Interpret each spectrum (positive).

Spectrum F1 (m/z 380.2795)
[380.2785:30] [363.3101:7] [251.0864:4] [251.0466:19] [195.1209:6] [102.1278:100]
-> Low-mass fragments fit 102.1278 C6H16N+. Ranked ion formulas (unconfirmed): C22H38NO4+ 0.34. Observed at 2.2 min.

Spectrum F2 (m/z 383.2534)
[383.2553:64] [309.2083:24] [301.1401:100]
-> Best ion formula, uncertain: C20H40KO4+. Another ion of the same compound would help confirm this. Observed at 3.1 min.

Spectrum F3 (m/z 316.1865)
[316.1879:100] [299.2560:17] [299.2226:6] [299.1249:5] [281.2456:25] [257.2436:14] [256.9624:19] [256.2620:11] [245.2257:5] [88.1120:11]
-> Low-mass fragments fit 88.1120 C5H14N+. Observed at 1.8 min.

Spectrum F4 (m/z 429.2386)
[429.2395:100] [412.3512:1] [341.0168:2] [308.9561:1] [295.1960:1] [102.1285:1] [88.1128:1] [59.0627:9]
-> Low-mass fragments fit 102.1285 C6H16N+, 88.1128 C5H14N+. Observed at 3.6 min.

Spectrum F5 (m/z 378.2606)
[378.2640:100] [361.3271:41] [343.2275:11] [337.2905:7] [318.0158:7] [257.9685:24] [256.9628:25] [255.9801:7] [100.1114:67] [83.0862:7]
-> Low-mass fragments fit 100.1114 C6H14N+, 83.0862 C6H11+. Observed at 2.9 min.

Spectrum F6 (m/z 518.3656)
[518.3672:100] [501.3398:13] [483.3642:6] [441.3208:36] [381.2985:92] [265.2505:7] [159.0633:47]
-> Tentatively 2,3-diacetyloxypropyl 12-acetyloxyoctadecanoate, CCCCCCC(CCCCCCCCCCC(=O)OCC(COC(C)=O)OC(C)=O)OC(C)=O or a related isomer (C27H48O8, [M+NH4]+). Estimated probability 0.52. Observed at 4.6 min.
Ranked candidates for C27H48O8 [M+NH4]+: 2,3-diacetyloxypropyl 12-acetyloxyoctadecanoate, CCCCCCC(CCCCCCCCCCC(=O)OCC(COC(C)=O)OC(C)=O)OC(C)=O (39%); 1,3-diacetyloxypropan-2-yl 12-acetyloxyoctadecanoate, CCCCCCC(CCCCCCCCCCC(=O)OC(COC(C)=O)COC(C)=O)OC(C)=O (7%); 2,3-diacetyloxypropyl 10-acetyloxyoctadecanoate, CCCCCCCCC(CCCCCCCCC(=O)OCC(COC(C)=O)OC(C)=O)OC(C)=O (4%); not listed (50%)
Fragment ions: 518.3672 C27H52NO8+ precursor; 501.3398 C27H49O8+ (loss of NH3); 441.3208 C25H45O6+ (loss of C2H7NO2); 381.2985 C23H41O4+ (loss of C4H11NO4); 265.2505 C18H33O+

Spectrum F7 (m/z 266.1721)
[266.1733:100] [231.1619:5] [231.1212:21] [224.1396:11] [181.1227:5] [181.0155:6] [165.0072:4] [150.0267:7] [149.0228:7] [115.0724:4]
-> Composition C13H25NNaO3+; not identified further. Another ion of the same compound would help confirm this. Observed at 2.9 min.

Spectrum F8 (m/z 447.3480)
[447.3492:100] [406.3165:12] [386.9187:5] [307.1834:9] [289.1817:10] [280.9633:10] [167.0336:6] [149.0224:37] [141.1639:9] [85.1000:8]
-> Ion C28H47O4+, likely [M+H]+ of C28H46O4; structure open. Likely class: Benzene and substituted derivatives. Estimated probability 0.90. Observed at 5.2 min.
Ranked candidates for C28H46O4 [M+H]+: bis(2-propylheptyl) benzene-1,2-dicarboxylate, CCCCCC(CCC)COC(=O)c1ccccc1C(=O)OCC(CCC)CCCCC (7%); bis(2-ethyl-5-methylheptyl) benzene-1,2-dicarboxylate, CCC(C)CCC(CC)COC(=O)c1ccccc1C(=O)OCC(CC)CCC(C)CC (3%); not listed (90%)
Fragment ions: 447.3492 C28H47O4+ precursor; 167.0336 C8H7O4+; 149.0224 C8H5O3+; 141.1639 C10H21+; 85.1000 C6H13+

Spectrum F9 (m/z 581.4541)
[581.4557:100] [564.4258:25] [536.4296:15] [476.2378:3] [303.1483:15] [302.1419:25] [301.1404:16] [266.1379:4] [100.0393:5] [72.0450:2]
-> Mass differences fit NH3 to 564.4258, CH3NO to 536.4296. Ranked ion formulas (unconfirmed): C33H61N2O6+ 0.68. Under C33H61N2O6+: fragment formulas: 564.4258 C33H58NO6+, 536.4296 C32H58NO5+, 301.1404 C13H21N2O6+, 266.1379 C14H20NO4+, 100.0393 C4H6NO2+, 72.0450 C3H6NO+. Observed at 5.2 min.

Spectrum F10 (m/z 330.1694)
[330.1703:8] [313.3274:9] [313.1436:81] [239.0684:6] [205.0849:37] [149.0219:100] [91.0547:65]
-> Mass differences fit NH3 to 313.1436. Low-mass fragments fit 91.0547 C7H7+. Observed at 3.9 min.

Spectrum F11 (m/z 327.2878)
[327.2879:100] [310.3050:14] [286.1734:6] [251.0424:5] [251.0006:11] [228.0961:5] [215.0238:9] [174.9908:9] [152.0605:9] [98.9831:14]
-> Unassigned. Observed at 3.1 min.

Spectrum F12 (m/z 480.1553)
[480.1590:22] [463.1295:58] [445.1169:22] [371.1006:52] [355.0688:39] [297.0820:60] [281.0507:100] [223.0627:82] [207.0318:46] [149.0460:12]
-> Mass differences fit NH3 to 463.1295, H2O + NH3 to 445.1169. Observed at 2.1 min.

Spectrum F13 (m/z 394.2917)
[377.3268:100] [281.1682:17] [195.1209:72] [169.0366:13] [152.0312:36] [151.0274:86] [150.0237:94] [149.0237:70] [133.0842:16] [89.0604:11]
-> Low-mass fragments fit 89.0604 C4H9O2+. Observed at 3.6 min.

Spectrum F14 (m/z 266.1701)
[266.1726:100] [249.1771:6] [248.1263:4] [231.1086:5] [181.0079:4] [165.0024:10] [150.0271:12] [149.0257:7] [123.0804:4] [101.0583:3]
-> Not annotated. Observed at 2.2 min.

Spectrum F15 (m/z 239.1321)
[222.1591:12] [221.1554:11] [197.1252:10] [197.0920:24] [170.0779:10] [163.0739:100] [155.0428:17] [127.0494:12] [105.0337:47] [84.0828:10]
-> Unknown. Observed at 5.6 min.

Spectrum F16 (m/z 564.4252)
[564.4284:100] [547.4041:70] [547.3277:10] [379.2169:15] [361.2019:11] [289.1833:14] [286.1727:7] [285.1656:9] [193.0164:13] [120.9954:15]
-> Tentatively Propanoic acid, 3,3'-sulfonylbis-, didodecyl ester, CCCCCCCCCCCCOC(=O)CCS(=O)(=O)CCC(=O)OCCCCCCCCCCCC or a related isomer (C30H58O6S, [M+NH4]+). Estimated probability 0.58. Observed at 5.9 min.
Ranked candidates for C30H58O6S [M+NH4]+: Propanoic acid, 3,3'-sulfonylbis-, didodecyl ester, CCCCCCCCCCCCOC(=O)CCS(=O)(=O)CCC(=O)OCCCCCCCCCCCC (58%); not listed (42%)
Fragment ions: 564.4284 C30H62NO6S+ precursor; 547.4041 C30H59O6S+ (loss of NH3); 379.2169 C18H35O6S+ (loss of C12H27N); 289.1833 C15H29O3S+; 193.0164 C6H9O5S+; 120.9954 C3H5O3S+

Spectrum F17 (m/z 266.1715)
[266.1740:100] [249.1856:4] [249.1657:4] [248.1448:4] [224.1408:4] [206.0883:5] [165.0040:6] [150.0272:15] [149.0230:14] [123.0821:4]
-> Unassigned. Observed at 6.3 min.

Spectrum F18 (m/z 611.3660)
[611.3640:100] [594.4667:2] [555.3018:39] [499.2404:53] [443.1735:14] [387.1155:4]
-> Best ion formula, uncertain: C40H52O3P+. Estimated probability 0.66. Observed at 5.9 min.
Ranked candidates for C40H51O3P [M+H]+: CC(C)(C)c1ccc(OP(Oc2ccc(-c3ccccc3)cc2)Oc2ccc(C(C)(C)C)cc2C(C)(C)C)c(C(C)(C)C)c1 (in silico) (10%); not listed (90%)
Fragment ions: 611.3640 C40H52O3P+ precursor; 555.3018 C36H44O3P+ (loss of C4H8); 499.2404 C32H36O3P+ (loss of C8H16); 443.1735 C28H28O3P+ (loss of C12H24); 387.1155 C24H20O3P+

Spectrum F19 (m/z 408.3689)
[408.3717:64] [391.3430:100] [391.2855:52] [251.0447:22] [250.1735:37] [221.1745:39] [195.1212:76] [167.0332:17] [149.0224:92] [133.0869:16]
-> Mass differences fit NH3 to 391.3430. Observed at 2.2 min.

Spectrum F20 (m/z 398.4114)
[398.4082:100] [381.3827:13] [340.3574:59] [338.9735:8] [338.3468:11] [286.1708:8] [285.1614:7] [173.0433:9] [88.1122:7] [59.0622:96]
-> Mass differences fit NH3 to 381.3827. Low-mass fragments fit 88.1122 C5H14N+. Observed at 5.1 min.

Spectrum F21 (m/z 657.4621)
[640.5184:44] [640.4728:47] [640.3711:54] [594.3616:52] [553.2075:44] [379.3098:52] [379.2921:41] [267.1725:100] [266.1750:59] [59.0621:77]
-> Unassigned. Observed at 3.3 min.

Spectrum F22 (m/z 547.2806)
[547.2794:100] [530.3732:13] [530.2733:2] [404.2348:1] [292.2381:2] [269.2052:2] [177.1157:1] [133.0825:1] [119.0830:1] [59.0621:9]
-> Best ion formula, uncertain: C28H45NaO7P+. Another ion of the same compound would help confirm this. Observed at 1.4 min.

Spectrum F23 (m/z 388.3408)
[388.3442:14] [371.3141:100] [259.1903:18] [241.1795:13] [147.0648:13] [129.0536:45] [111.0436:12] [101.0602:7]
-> Likely Di(2-ethylhexyl) adipate, CCCCC(CC)COC(=O)CCCCC(=O)OCC(CC)CCCC (C22H42O4, [M+NH4]+). Estimated probability 0.85. Observed at 3.5 min.
Ranked candidates for C22H42O4 [M+NH4]+: Di(2-ethylhexyl) adipate, CCCCC(CC)COC(=O)CCCCC(=O)OCC(CC)CCCC (85%); Dioctyl adipate, CCCCCCCCOC(=O)CCCCC(=O)OCCCCCCCC (7%); not listed (8%)
Fragment ions: 388.3442 C22H46NO4+ precursor; 371.3141 C22H43O4+ (loss of NH3); 259.1903 C14H27O4+ (*OC(=O)CCCCC(=O)OCC(CC)CCCC); 147.0648 C6H11O4+; 129.0536 C6H9O3+; 111.0436 C6H7O2+; 101.0602 C5H9O2+

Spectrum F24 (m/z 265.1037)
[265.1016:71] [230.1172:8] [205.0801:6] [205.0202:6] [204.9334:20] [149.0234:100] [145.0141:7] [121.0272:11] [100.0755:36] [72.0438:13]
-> Low-mass fragments fit 145.0141 C5H5O5+, 72.0438 C3H6NO+. Observed at 2.3 min.

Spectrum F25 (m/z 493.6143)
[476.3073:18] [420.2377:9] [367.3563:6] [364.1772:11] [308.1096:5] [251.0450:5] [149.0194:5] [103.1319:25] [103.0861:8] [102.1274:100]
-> Low-mass fragments fit 103.0861 C4H11N2O+, 102.1274 C6H16N+. Observed at 5.4 min.

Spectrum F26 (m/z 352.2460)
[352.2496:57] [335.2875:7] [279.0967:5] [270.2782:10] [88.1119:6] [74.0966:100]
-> Best ion formula, uncertain: C20H34NO4+. A better scan would help confirm this. Estimated probability 0.82. Observed at 4.5 min.
Fragment ions: 352.2496 C20H34NO4+ precursor; 88.1119 C5H14N+; 74.0966 C4H12N+

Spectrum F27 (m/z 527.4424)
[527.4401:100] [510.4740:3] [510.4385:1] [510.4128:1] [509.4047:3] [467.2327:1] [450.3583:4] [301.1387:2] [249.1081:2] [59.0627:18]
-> Composition C30H59N2O5+; not identified further. Another ion of the same compound would help confirm this. Observed at 5.8 min.

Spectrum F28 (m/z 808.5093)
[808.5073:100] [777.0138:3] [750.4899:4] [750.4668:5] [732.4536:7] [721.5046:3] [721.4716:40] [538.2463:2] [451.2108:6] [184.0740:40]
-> Best ion formula, uncertain: C42H76NNaO10P+. Another ion of the same compound would help confirm this. Estimated probability 0.53. Observed at 6.4 min.
Fragment ions: 808.5073 C42H76NNaO10P+ precursor; 732.4536 C39H68NNaO8P+ (loss of C3H8O2); 451.2108 C20H36O9P+

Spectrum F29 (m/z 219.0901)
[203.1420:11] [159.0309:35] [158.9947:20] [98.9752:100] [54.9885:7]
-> Likely metal adduct ion. Estimated probability 0.71. Observed at 5.9 min.

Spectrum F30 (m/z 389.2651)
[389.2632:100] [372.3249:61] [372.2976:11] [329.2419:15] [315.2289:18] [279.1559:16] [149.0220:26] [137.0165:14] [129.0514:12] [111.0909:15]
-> Mass differences fit C2H4O2 to 329.2419. Low-mass fragments fit 111.0909 C6H11N2+. Observed at 3.2 min.

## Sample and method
Method: QTOF positive mode
Material: lipid standards
Run type: standard
Project: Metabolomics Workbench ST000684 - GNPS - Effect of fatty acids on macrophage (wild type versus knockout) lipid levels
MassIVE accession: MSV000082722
